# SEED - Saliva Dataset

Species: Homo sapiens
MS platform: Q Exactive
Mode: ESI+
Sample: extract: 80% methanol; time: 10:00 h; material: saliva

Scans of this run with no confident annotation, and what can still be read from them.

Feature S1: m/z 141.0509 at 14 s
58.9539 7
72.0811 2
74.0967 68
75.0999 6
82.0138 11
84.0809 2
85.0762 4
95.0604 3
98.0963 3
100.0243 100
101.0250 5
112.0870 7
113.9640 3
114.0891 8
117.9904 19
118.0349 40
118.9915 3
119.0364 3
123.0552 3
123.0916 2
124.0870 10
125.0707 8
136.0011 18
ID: Unknown.

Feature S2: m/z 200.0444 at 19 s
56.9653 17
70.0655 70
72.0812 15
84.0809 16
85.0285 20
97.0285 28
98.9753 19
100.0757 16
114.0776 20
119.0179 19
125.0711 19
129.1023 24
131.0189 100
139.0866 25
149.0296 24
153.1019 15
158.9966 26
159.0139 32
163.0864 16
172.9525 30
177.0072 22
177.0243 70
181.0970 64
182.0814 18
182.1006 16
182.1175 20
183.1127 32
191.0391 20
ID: Low-mass fragments fit 125.0711 C6H9N2O+, 97.0285 C5H5O2+.

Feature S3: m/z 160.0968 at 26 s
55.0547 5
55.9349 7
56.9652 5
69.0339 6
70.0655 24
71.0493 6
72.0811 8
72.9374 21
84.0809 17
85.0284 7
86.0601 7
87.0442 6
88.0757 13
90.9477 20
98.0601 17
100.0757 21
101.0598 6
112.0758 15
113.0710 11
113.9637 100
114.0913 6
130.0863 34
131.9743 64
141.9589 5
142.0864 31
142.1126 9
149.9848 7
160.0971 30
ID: The ion is C7H14NO3+. Much of the strong signal is not assigned to this ion.
